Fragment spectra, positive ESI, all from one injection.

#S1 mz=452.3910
452.395 <10> = C24H54NO6+ precursor
437.366 <6>
436.368 <36>
435.366 <100> = C24H51O6+
285.279 <10>
240.150 <7>
239.148 <30> = C10H23O6+
177.111 <8>
151.095 <7> = C6H15O4+
133.084 <16>
Call: C24H54NO6+; most likely C24H50O6 as [M+NH4]+. No structure assigned. Likely class: Organooxygen compounds. This scan alone may not settle the call. Retention 443 s.
Possible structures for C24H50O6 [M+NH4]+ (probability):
  CCCCCCCCCCCCCCOCCOCCOCCOCCOCCO (0.42)
  something else (0.58)

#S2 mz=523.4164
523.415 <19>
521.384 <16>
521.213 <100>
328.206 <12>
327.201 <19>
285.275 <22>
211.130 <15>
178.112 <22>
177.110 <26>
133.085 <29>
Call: Ion formula C28H59O8+; adduct and structure open. This scan alone may not settle the call. Retention 440 s.

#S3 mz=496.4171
496.418 <33> = C26H58NO7+ precursor
480.397 <32>
479.392 <100> = C26H55O7+
329.308 <11>
285.275 <13>
283.175 <31> = C12H27O7+
221.141 <8>
195.121 <9> = C8H19O5+
177.110 <16>
133.084 <9>
Call: [M+NH4]+ of C26H54O7; a weak lead is 3,6,9,12,15,18-Hexaoxadotriacontan-1-ol, CCCCCCCCCCCCCCOCCOCCOCCOCCOCCOCCO or something close to it. Likely class: Organooxygen compounds. Retention 442 s.
Possible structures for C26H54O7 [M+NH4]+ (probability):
  3,6,9,12,15,18-Hexaoxadotriacontan-1-ol, CCCCCCCCCCCCCCOCCOCCOCCOCCOCCOCCO (0.63)
  something else (0.37)

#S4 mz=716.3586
716.360 <36> = C38H54NO12+ precursor
714.410 <10>
578.307 <8> = C34H44NO7+
505.241 <10> = C27H37O9+
378.194 <19>
377.195 <51> = C21H29O6+
178.093 <17>
177.090 <100> = C11H13O2+
111.042 <10> = C6H7O2+
105.033 <44> = C7H5O+
Call: Tentative composition C38H54NO12+. This ion alone may not settle the call. Retention 441 s.

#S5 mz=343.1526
338.117 <6>
308.255 <5>
301.144 <6> = C18H21O4+
279.239 <5>
263.226 <6>
165.080 <6>
164.079 <14>
163.074 <100> = C10H11O2+
105.034 <51> = C7H5O+
99.040 <6>
Call: [M+H]+ of C20H22O5; best candidate, uncertain: Di(propylene glycol) dibenzoate, CC(COCC(C)OC(=O)c1ccccc1)OC(=O)c1ccccc1. Likely class: Benzene and substituted derivatives. This scan alone may not settle the call. Retention 448 s.
Possible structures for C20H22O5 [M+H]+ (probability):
  Di(propylene glycol) dibenzoate, CC(COCC(C)OC(=O)c1ccccc1)OC(=O)c1ccccc1 (0.60)
  2-(2-benzoyloxypropoxy)propyl benzoate, CC(COC(=O)c1ccccc1)OCC(C)OC(=O)c1ccccc1 (0.07)
  3-(3-benzoyloxypropoxy)propyl benzoate, O=C(OCCCOCCCOC(=O)c1ccccc1)c1ccccc1 (0.06)
  2-(1-benzoyloxypropan-2-yloxy)propyl benzoate, CC(COC(=O)c1ccccc1)OC(C)COC(=O)c1ccccc1 (0.06)
  something else (0.21)

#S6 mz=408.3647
393.350 <7>
392.343 <25>
391.340 <100> = C22H47O5+
285.274 <5>
197.226 <6> = C14H29+
196.126 <5>
195.122 <43> = C8H19O5+
177.110 <10>
151.094 <5> = C6H15O4+
133.084 <25>
Call: [M+NH4]+ of C22H46O5; a weak lead is 2-[2-[2-(2-tetradecoxyethoxy)ethoxy]ethoxy]ethanol, CCCCCCCCCCCCCCOCCOCCOCCOCCO or something close to it. Likely class: Organooxygen compounds. Retention 443 s.
Possible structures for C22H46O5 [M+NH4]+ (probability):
  2-[2-[2-(2-tetradecoxyethoxy)ethoxy]ethoxy]ethanol, CCCCCCCCCCCCCCOCCOCCOCCOCCO (0.59)
  something else (0.41)

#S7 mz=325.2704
325.269 <19> = C20H37O3+ precursor
280.233 <24>
279.231 <100> = C18H31O2+
261.219 <29> = C18H29O+
252.240 <21>
251.234 <49> = C17H31O+
183.136 <71> = C11H19O2+
169.156 <39> = C11H21O+
141.126 <65> = C9H17O+
121.098 <22>
Call: Tentative composition C20H37O3+. This scan alone may not settle the call. Retention 453 s.

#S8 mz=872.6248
872.630 <100> = C44H90NO15+ precursor
857.595 <7>
856.612 <8>
855.609 <17>
311.293 <6> = C20H39O2+
310.280 <9>
309.277 <85> = C20H37O2+
267.166 <8>
133.084 <11> = C6H13O3+
105.032 <5> = C7H5O+
Call: C44H90NO15+; most likely C44H86O15 as [M+NH4]+. No structure assigned. This scan alone may not settle the call. Retention 457 s.
Possible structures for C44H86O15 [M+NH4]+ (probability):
  CCCCCCCCC=CCCCCCCCC(=O)OCCOCCOCCOCCOCCOCCOCCOCCOCCOCCOCCOCCOCCO (in silico) (0.14)
  something else (0.86)

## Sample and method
Source: Homo sapiens
Acquired on: maXis
Material: skin swab
Data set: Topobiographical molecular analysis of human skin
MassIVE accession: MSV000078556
